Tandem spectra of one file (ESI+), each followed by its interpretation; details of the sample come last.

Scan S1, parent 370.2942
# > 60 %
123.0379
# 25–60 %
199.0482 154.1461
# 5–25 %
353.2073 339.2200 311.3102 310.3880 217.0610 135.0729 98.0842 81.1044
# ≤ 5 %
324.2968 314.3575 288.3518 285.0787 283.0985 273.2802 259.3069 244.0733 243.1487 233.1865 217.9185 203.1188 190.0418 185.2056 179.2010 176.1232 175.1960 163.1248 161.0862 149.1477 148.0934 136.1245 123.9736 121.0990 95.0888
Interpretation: Best ion formula, uncertain: C21H40NO4+. A better scan would help confirm this. Some main peaks are unassigned, so the spectrum may be mixed. tR 9.9 min.

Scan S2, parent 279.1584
# > 60 %
149.0231 [C8H5O3+]
# 5–25 %
137.1322 [C10H17+] 123.1165 [C9H15+] 109.1009 [C8H13+] 95.0851 [C7H11+]
# ≤ 5 %
261.2207 253.2087 223.1727 209.1537 [C13H21O2+ loss of C3H2O2] 205.1574 200.8166 196.8355 195.1383 181.1219 177.1259 173.1327 163.1478 163.1111 161.1318 151.1478 [C11H19+] 149.1322 149.0971 147.1172 135.1161 121.1002 107.0845
Interpretation: Likely formula C16H22O4 ([M+H]+, ion C16H23O4+). Likely class: Benzene and substituted derivatives. tR 10.3 min.
Structure candidates for C16H22O4 [M+H]+, most likely first: 30% Dibutyl phthalate, CCCCOC(=O)c1ccccc1C(=O)OCCCC; 10% Diisobutyl phthalate, CC(C)COC(=O)c1ccccc1C(=O)OCC(C)C; 4% MEHP, CCCCC(CC)COC(=O)c1ccccc1C(=O)O; 56% other

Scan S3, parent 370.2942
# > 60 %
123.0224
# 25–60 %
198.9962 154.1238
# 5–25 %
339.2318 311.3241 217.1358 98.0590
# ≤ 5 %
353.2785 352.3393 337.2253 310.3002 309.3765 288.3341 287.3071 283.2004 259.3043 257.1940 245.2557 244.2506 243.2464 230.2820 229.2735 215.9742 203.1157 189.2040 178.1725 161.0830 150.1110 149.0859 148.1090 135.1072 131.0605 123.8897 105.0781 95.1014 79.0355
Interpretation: Best ion formula, uncertain: C21H40NO4+. tR 10.3 min.

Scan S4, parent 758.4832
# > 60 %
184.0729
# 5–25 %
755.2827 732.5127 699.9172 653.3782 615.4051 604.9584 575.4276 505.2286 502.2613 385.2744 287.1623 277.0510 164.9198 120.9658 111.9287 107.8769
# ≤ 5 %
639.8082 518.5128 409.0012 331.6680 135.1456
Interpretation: Tentative formulas, best first: C43H68NO10+ (score 0.09, explains 48%). tR 10.5 min.

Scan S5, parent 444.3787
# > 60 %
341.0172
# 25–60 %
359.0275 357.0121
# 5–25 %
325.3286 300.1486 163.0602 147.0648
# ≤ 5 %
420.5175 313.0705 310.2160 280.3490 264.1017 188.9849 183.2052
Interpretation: Reads as siloxane background ion. tR 10.1 min.

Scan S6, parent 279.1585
# > 60 %
149.0231 [C8H5O3+]
# 5–25 %
123.1168 [C9H15+] 109.1008 [C8H13+] 95.0852 [C7H11+]
# ≤ 5 %
261.2193 225.9141 220.9709 209.1534 195.1369 191.1416 181.1218 177.1255 173.1319 149.1344 137.1328 [C10H17+] 135.1167 133.0570
Interpretation: Tentatively Dibutyl phthalate, CCCCOC(=O)c1ccccc1C(=O)OCCCC or a related isomer (C16H22O4, [M+H]+). Likely class: Benzene and substituted derivatives. tR 10.1 min.
Structure candidates for C16H22O4 [M+H]+, most likely first: 50% Dibutyl phthalate, CCCCOC(=O)c1ccccc1C(=O)OCCCC; 7% Diisobutyl phthalate, CC(C)COC(=O)c1ccccc1C(=O)OCC(C)C; 5% MEHP, CCCCC(CC)COC(=O)c1ccccc1C(=O)O; 38% other

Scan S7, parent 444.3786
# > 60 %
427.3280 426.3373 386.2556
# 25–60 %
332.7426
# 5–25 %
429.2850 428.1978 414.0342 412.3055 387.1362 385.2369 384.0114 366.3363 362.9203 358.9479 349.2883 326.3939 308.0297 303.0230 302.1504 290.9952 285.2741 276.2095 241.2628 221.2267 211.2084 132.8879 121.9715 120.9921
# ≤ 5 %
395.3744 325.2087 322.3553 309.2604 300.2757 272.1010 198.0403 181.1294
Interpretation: Reads as siloxane background ion. A better scan would help confirm this. tR 9.8 min.

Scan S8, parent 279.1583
# > 60 %
149.0232 [C8H5O3+]
# 5–25 %
123.1169 [C9H15+] 95.0852 [C7H11+]
# ≤ 5 %
261.2194 243.2109 234.7584 209.1531 195.1370 173.1326 151.1485 148.1884 146.0362 146.0228 137.1327 [C10H17+] 135.1158 121.1021 120.0376 112.8842 109.1006 [C8H13+] 107.0854
Interpretation: Likely formula C16H22O4 ([M+H]+, ion C16H23O4+). Likely class: Benzene and substituted derivatives. tR 10.6 min.
Structure candidates for C16H22O4 [M+H]+, most likely first: 30% Dibutyl phthalate, CCCCOC(=O)c1ccccc1C(=O)OCCCC; 10% Diisobutyl phthalate, CC(C)COC(=O)c1ccccc1C(=O)OCC(C)C; 4% MEHP, CCCCC(CC)COC(=O)c1ccccc1C(=O)O; 56% other

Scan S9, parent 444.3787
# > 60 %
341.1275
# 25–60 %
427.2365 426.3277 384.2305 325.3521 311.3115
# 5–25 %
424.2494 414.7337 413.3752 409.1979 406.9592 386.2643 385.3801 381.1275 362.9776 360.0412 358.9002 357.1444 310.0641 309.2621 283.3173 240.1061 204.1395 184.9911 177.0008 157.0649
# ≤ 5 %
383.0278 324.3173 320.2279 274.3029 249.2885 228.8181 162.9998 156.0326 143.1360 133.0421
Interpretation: Reads as siloxane background ion. A better scan would help confirm this. tR 10.1 min.

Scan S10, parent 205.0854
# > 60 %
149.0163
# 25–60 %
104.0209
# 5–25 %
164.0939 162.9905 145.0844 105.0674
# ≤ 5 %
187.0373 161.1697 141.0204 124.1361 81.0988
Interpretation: Best ion formula, uncertain: C12H13O3+. A better scan would help confirm this. Some main peaks are unassigned, so the spectrum may be mixed. tR 10.5 min.

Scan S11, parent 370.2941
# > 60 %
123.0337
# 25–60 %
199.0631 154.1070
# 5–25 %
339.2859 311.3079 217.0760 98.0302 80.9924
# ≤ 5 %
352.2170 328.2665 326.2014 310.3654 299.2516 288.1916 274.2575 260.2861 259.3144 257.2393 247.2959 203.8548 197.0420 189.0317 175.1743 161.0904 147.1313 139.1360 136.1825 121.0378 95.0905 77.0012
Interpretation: Best ion formula, uncertain: C21H40NO4+. A better scan would help confirm this. Some main peaks are unassigned, so the spectrum may be mixed. tR 10.6 min.

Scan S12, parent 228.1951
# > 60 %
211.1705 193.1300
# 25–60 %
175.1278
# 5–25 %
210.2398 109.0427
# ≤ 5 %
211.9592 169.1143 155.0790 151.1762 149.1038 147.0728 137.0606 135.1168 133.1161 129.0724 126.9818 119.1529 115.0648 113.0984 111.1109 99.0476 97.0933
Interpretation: Best ion formula, uncertain: C13H26NO2+. Some main peaks are unassigned, so the spectrum may be mixed. tR 10.2 min.

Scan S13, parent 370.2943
# > 60 %
123.1173 [C9H15+]
# 25–60 %
154.1075
# 5–25 %
339.2921 324.4011 311.2393 310.2855 243.2822 217.0785 199.0529 98.0907 81.0516
# ≤ 5 %
353.2532 352.3279 340.3814 338.2767 327.3850 325.3209 314.3028 313.3242 300.1085 288.3418 247.2030 234.2523 232.2604 229.1666 206.1898 203.2385 175.1310 161.2005 149.0735 147.1721 136.0712 135.1427 132.0632 120.9705 95.1136
Interpretation: Best ion formula, uncertain: C21H40NO4+. tR 10.8 min.

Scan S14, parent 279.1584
# > 60 %
149.0232 [C8H5O3+]
# 5–25 %
109.1012 [C8H13+] 95.0851 [C7H11+]
# ≤ 5 %
261.2199 260.3062 235.8111 209.1533 173.1332 156.8033 151.1470 137.1326 [C10H17+] 135.1173 131.0859 123.1165 [C9H15+] 103.0290 92.0689
Interpretation: Tentatively Dibutyl phthalate, CCCCOC(=O)c1ccccc1C(=O)OCCCC or a related isomer (C16H22O4, [M+H]+). Likely class: Benzene and substituted derivatives. tR 9.7 min.
Structure candidates for C16H22O4 [M+H]+, most likely first: 51% Dibutyl phthalate, CCCCOC(=O)c1ccccc1C(=O)OCCCC; 7% Diisobutyl phthalate, CC(C)COC(=O)c1ccccc1C(=O)OCC(C)C; 5% MEHP, CCCCC(CC)COC(=O)c1ccccc1C(=O)O; 37% other

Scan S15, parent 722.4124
# > 60 %
722.4127 [precursor]
# 25–60 %
532.2773
# 5–25 %
213.1249 [C13H18NaO+]
# ≤ 5 %
191.1428 184.0732
Interpretation: Tentatively Antioxidant TH-1790, Cc1cc(C(C)(C)C)c(O)c(C)c1Cn1c(=O)n(Cc2c(C)cc(C(C)(C)C)c(O)c2C)c(=O)n(Cc2c(C)cc(C(C)(C)C)c(O)c2C)c1=O (C42H57N3O6, [M+Na]+). Likely class: Benzene and substituted derivatives. tR 10.5 min.
Structure candidates for C42H57N3O6 [M+Na]+, most likely first: 57% Antioxidant TH-1790, Cc1cc(C(C)(C)C)c(O)c(C)c1Cn1c(=O)n(Cc2c(C)cc(C(C)(C)C)c(O)c2C)c(=O)n(Cc2c(C)cc(C(C)(C)C)c(O)c2C)c1=O; 4% CCc1cc(Cn2c(=O)n(Cc3cc(CC)c(O)c(C(C)(C)C)c3)c(=O)n(Cc3cc(CC)c(O)c(C(C)(C)C)c3)c2=O)cc(C(C)(C)C)c1O; 4% CC(C)c1cc(Cn2c(=O)n(Cc3cc(C(C)C)c(O)c(C(C)C)c3)c(=O)n(Cc3cc(C(C)C)c(O)c(C(C)C)c3)c2=O)cc(C(C)C)c1O; 35% other

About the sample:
Organism or sample type: Homo sapiens
Mass spectrometer: LTQ Velos ETD
Material: blood plasma
Method: LC-MS/MS lipidomics positive mode
Clinical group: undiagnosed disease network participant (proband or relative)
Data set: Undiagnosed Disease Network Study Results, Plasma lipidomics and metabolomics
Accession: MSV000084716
